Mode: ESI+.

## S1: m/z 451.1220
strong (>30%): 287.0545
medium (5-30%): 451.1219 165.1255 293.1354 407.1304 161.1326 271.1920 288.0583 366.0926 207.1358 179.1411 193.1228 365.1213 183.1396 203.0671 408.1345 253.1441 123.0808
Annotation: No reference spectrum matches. Candidate ion formulas, none certain: C19H24NaO11+ 0.25. Precursor loses CO2 to 407.1304. Fragments with one fitting formula: 161.1326 C12H17+. tR 4.2 min.

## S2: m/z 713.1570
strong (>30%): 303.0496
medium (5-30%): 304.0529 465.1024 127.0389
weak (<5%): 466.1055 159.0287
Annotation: Tentatively O=C(O)CC(=O)OCC1OC(Oc2c(-c3ccc(OC4OC(CO)C(O)C(O)C4O)c(O)c3)oc3cc(O)cc(O)c3c2=O)C(O)C(O)C1O or a related isomer (C30H32O20, [M+H]+). Class: Flavonoids. tR 3.2 min.
Assigned peaks: m/z 127.0389 C6H7O3+; m/z 303.0496 C15H11O7+; m/z 465.1024 C21H21O12+
Ranked candidates for C30H32O20 [M+H]+: O=C(O)CC(=O)OCC1OC(Oc2c(-c3ccc(OC4OC(CO)C(O)C(O)C4O)c(O)c3)oc3cc(O)cc(O)c3c2=O)C(O)C(O)C1O 0.13; something else 0.87

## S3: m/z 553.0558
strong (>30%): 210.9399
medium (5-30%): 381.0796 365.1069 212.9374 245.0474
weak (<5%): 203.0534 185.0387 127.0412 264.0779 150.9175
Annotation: Likely inorganic or metal-containing ion. tR 0.3 min.

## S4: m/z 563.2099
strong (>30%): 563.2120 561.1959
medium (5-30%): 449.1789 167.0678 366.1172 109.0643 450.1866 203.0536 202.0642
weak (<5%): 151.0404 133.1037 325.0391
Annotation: Tentative composition C26H36NaO12+. tR 3.6 min.
Assigned peaks: m/z 109.0643 C7H9O+; m/z 151.0404 C8H7O3+; m/z 167.0678 C7H12NaO3+; m/z 563.2120 C26H36NaO12+ precursor

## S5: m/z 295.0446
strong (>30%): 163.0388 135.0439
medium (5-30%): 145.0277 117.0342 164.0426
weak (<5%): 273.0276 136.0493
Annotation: Ion formula C13H11O8+; adduct and structure open. Class: Cinnamic acids and derivatives. tR 3.7 min.
Assigned peaks: m/z 117.0342 C8H5O+; m/z 135.0439 C8H7O2+; m/z 145.0277 C9H5O2+; m/z 163.0388 C9H7O3+
Ranked candidates: caftaric acid, O=C(C=Cc1ccc(O)c(O)c1)OC(C(=O)O)C(O)C(=O)O as [M+H-H2O]+ 0.30; O=C(O)C=C(OC(=O)C=Cc1ccc(O)c(O)c1)C(=O)O as [M+H]+ (in silico) 0.08; something else 0.62

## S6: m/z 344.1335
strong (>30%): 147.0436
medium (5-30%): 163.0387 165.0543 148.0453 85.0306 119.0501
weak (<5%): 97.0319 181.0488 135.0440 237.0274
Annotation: Tentatively Coumaroyl Hexoside, O=C(C=Cc1ccc(O)cc1)OC1OC(CO)C(O)C(O)C1O or a related isomer (C15H18O8, [M+NH4]+). Class: Cinnamic acids and derivatives. tR 2.0 min.
Assigned peaks: m/z 119.0501 C8H7O+; m/z 147.0436 C9H7O2+; m/z 163.0387 C9H7O3+; m/z 165.0543 C9H9O3+
Ranked candidates for C15H18O8 [M+NH4]+: Coumaroyl Hexoside, O=C(C=Cc1ccc(O)cc1)OC1OC(CO)C(O)C(O)C1O 0.56; O=C(C=Cc1ccccc1O)OC1OC(CO)C(O)C(O)C1O 0.05; O=C(C=Cc1ccc(O)cc1)OCC1OC(O)C(O)C(O)C1O 0.04; O=C(O)C=Cc1ccc(OC2OC(CO)C(O)C(O)C2O)cc1 0.04; something else 0.31

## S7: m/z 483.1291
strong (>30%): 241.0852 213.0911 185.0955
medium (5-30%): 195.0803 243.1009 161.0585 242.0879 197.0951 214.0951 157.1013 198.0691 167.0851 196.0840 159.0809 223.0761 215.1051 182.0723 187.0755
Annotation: [M+H]+ of C25H22O10; probably lactucopicrin, C=C1C(=O)OC2C3C(COC(=O)C(=O)O)=CC(=O)C3=C(C)CC(OC(=O)Cc3ccc(O)cc3)C12 or a near isomer. tR 4.6 min.
Assigned peaks: m/z 157.1013 C12H13+; m/z 159.0809 C11H11O+; m/z 161.0585 C10H9O2+; m/z 167.0851 C13H11+; m/z 185.0955 C13H13O+; m/z 187.0755 C12H11O2+; m/z 195.0803 C14H11O+; m/z 197.0951 C14H13O+; m/z 213.0911 C14H13O2+; m/z 215.1051 C14H15O2+; m/z 223.0761 C15H11O2+; m/z 241.0852 C15H13O3+; m/z 243.1009 C15H15O3+
Ranked candidates for C25H22O10 [M+H]+: lactucopicrin, C=C1C(=O)OC2C3C(COC(=O)C(=O)O)=CC(=O)C3=C(C)CC(OC(=O)Cc3ccc(O)cc3)C12 0.48; something else 0.52

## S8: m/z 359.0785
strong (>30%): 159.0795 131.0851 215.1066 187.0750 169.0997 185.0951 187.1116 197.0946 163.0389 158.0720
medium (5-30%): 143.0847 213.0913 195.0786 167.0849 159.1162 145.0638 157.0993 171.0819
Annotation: C15H19O8S+; most likely C15H18O8S as [M+H]+. No structure assigned. tR 1.9 min.
Assigned peaks: m/z 131.0851 C10H11+; m/z 143.0847 C11H11+; m/z 145.0638 C10H9O+; m/z 159.0795 C11H11O+; m/z 159.1162 C12H15+; m/z 163.0389 C9H7O3+; m/z 167.0849 C13H11+; m/z 171.0819 C12H11O+; m/z 185.0951 C13H13O+; m/z 187.0750 C12H11O2+; m/z 187.1116 C13H15O+; m/z 197.0946 C14H13O+; m/z 213.0913 C14H13O2+; m/z 215.1066 C14H15O2+

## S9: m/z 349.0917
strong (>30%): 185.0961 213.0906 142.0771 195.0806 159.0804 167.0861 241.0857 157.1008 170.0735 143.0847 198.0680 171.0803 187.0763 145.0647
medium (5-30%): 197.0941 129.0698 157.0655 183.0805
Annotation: C17H17O8+; most likely C17H16O8 as [M+H]+. No structure assigned. tR 3.1 min.
Assigned peaks: m/z 129.0698 C10H9+; m/z 143.0847 C11H11+; m/z 145.0647 C10H9O+; m/z 157.0655 C11H9O+; m/z 157.1008 C12H13+; m/z 159.0804 C11H11O+; m/z 167.0861 C13H11+; m/z 171.0803 C12H11O+; m/z 183.0805 C13H11O+; m/z 185.0961 C13H13O+; m/z 187.0763 C12H11O2+; m/z 195.0806 C14H11O+; m/z 213.0906 C14H13O2+; m/z 241.0857 C15H13O3+
Ranked candidates for C17H16O8 [M+H]+: Lactucin 15-oxalate, C=C1C(=O)OC2C3C(COC(=O)C(=O)O)=CC(=O)C3=C(C)CC(O)C12 0.14; something else 0.86

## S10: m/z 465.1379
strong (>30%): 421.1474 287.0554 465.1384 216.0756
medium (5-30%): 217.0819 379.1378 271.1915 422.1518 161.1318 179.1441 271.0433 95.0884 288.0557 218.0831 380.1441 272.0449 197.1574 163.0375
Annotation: C20H26NaO11+; most likely C20H26O11 as [M+Na]+. No structure assigned. This scan alone may not settle the call. tR 4.4 min.
Assigned peaks: m/z 161.1318 C12H17+; m/z 163.0375 C7H8NaO3+; m/z 179.1441 C12H19O+; m/z 217.0819 C11H14NaO3+; m/z 421.1474 C19H26NaO9+; m/z 465.1384 C20H26NaO11+ precursor
Ranked candidates for C20H26O11 [M+Na]+: CC=Cc1cc(OC)c(OC2OC(COC(=O)CC(=O)O)C(O)C(O)C2O)c(OC)c1 (in silico) 0.14; something else 0.86

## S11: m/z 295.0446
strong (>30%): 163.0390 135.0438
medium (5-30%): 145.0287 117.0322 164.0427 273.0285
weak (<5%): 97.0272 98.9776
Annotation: Ion formula C13H11O8+; adduct and structure open. Class: Cinnamic acids and derivatives. tR 4.3 min.
Assigned peaks: m/z 117.0322 C8H5O+; m/z 135.0438 C8H7O2+; m/z 145.0287 C9H5O2+; m/z 163.0390 C9H7O3+
Ranked candidates: caftaric acid, O=C(C=Cc1ccc(O)c(O)c1)OC(C(=O)O)C(O)C(=O)O as [M+H-H2O]+ 0.30; O=C(O)C=C(OC(=O)C=Cc1ccc(O)c(O)c1)C(=O)O as [M+H]+ (in silico) 0.08; something else 0.62

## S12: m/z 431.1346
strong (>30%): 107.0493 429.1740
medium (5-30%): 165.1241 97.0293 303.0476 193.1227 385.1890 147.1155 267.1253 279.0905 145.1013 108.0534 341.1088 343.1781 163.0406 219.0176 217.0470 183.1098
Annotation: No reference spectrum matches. No formula scored well. Fragments with one fitting formula: 145.1013 C11H13+, 97.0293 C5H5O2+. tR 3.9 min.

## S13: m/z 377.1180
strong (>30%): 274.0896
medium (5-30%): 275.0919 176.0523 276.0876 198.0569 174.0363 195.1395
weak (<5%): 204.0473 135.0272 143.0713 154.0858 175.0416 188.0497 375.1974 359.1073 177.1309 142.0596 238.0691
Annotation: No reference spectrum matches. Candidate ion formulas, none certain: C18H21N2O5S+ 0.29. tR 4.3 min.

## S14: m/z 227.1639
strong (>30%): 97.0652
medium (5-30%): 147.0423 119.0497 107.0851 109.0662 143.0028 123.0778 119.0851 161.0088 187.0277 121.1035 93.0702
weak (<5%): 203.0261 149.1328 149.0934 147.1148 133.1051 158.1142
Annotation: Tentative composition C13H23O3+. tR 3.4 min.
Assigned peaks: m/z 93.0702 C7H9+; m/z 97.0652 C6H9O+; m/z 107.0851 C8H11+; m/z 109.0662 C7H9O+; m/z 119.0497 C8H7O+; m/z 119.0851 C9H11+; m/z 149.1328 C11H17+
Ranked candidates for C13H22O3 [M+H]+: Neglectine A, CCC(C)C(=O)C1COC2OC(C)C(C)C21 0.13; Harzianumol D, CC=CCCC(=O)C(O)C(O)CCC=CC 0.04; methyl 2-hexyl-3-oxocyclopentane-1-carboxylate, CCCCCCC1C(=O)CCC1C(=O)OC 0.03; something else 0.80

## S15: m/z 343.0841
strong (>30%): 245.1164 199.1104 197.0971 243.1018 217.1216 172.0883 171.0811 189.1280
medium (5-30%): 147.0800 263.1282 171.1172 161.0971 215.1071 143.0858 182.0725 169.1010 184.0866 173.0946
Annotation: Tentative composition C15H19O7S+. tR 3.8 min.
Assigned peaks: m/z 143.0858 C11H11+; m/z 147.0800 C10H11O+; m/z 161.0971 C11H13O+; m/z 169.1010 C13H13+; m/z 171.0811 C12H11O+; m/z 171.1172 C13H15+; m/z 189.1280 C13H17O+; m/z 197.0971 C14H13O+; m/z 199.1104 C14H15O+; m/z 215.1071 C14H15O2+; m/z 217.1216 C14H17O2+; m/z 243.1018 C15H15O3+; m/z 245.1164 C15H17O3+; m/z 263.1282 C15H19O4+

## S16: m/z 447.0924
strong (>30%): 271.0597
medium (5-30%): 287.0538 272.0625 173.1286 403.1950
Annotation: C21H19O11+; most likely C21H18O11 as [M+H]+. No structure assigned. tR 4.1 min.
Assigned peaks: m/z 271.0597 C15H11O5+; m/z 287.0538 C15H11O6+
Ranked candidates for C21H18O11 [M+H]+: O=C(O)C1OC(Oc2cc(O)c3c(=O)c(-c4ccc(O)cc4)coc3c2)C(O)C(O)C1O 0.16; something else 0.84

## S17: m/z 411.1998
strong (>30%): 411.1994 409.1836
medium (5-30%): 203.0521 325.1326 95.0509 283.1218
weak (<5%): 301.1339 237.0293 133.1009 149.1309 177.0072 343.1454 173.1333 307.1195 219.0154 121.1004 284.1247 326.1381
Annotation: Tentative composition C19H32NaO8+. Another ion of the same compound would help confirm this. tR 3.3 min.

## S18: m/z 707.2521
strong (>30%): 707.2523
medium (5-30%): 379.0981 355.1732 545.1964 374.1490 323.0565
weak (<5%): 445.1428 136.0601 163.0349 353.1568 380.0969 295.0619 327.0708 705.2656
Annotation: Tentative composition C32H44NaO16+. tR 3.6 min.
Assigned peaks: m/z 545.1964 C26H34NaO11+; m/z 707.2523 C32H44NaO16+ precursor

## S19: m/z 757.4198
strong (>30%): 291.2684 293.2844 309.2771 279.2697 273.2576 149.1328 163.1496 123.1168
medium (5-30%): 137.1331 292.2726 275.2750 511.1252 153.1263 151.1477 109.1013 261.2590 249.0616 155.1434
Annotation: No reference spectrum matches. No formula scored well. Fragments with one fitting formula: 163.1496 C12H19+, 149.1328 C11H17+, 137.1331 C10H17+, 123.1168 C9H15+, 109.1013 C8H13+. tR 4.7 min.

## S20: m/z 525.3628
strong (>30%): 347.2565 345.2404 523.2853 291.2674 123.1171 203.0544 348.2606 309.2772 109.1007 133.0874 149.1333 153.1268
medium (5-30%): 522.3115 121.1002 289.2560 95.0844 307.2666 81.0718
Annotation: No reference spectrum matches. No formula scored well. Fragments with one fitting formula: 149.1333 C11H17+, 123.1171 C9H15+. tR 4.5 min.

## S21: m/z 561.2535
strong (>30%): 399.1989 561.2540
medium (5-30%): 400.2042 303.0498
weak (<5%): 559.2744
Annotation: C24H42NaO13+; most likely C24H42O13 as [M+Na]+. No structure assigned. tR 4.2 min.
Assigned peaks: m/z 399.1989 C18H32NaO8+; m/z 561.2540 C24H42NaO13+ precursor

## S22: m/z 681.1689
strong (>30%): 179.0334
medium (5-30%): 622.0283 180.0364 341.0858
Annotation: Tentative composition C30H33O18+. tR 1.3 min.
Assigned peaks: m/z 179.0334 C9H7O4+; m/z 341.0858 C15H17O9+

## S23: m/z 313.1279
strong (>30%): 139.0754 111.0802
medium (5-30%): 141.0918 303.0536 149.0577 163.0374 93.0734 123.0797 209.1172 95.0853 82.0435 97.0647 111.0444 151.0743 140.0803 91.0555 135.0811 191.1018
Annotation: Tentative composition C15H21O7+. tR 4.0 min.
Assigned peaks: m/z 91.0555 C7H7+; m/z 95.0853 C7H11+; m/z 97.0647 C6H9O+; m/z 111.0444 C6H7O2+; m/z 111.0802 C7H11O+; m/z 123.0797 C8H11O+; m/z 135.0811 C9H11O+; m/z 139.0754 C8H11O2+; m/z 141.0918 C8H13O2+; m/z 151.0743 C9H11O2+; m/z 209.1172 C12H17O3+

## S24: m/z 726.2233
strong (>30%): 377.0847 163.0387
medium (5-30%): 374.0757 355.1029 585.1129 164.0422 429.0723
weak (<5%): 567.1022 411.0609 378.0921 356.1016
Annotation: [2M+NH4]+ of C16H18O9; best candidate, uncertain: Chlorogenic Acid, O=C(C=Cc1ccc(O)c(O)c1)OC1CC(O)(C(=O)O)CC(O)C1O. Another ion of the same compound would help confirm this. tR 2.3 min.
Assigned peaks: m/z 163.0387 C9H7O3+; m/z 355.1029 C16H19O9+; m/z 377.0847 C18H17O9+; m/z 429.0723 C10H21O18+; m/z 585.1129 C24H25O17+

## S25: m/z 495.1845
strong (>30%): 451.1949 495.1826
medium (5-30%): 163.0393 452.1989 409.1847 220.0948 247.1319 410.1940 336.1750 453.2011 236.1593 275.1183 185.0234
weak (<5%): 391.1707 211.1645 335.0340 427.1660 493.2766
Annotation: C22H32NaO11+; most likely C22H32O11 as [M+Na]+. No structure assigned. tR 4.3 min.
Assigned peaks: m/z 163.0393 C9H7O3+; m/z 391.1707 C19H28NaO7+; m/z 409.1847 C19H30NaO8+; m/z 451.1949 C21H32NaO9+; m/z 495.1826 C22H32NaO11+ precursor

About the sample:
Source given for the study: food metagenome
MS platform: maXis
Preparation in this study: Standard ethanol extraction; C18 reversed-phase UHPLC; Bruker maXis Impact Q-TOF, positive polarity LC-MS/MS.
Treatment: raw
Material: heirloom lettuce
Extract: ethanol
Method: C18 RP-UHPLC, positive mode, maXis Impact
Title: GFOP - Food - Plate12 fruit vegetable
Tags: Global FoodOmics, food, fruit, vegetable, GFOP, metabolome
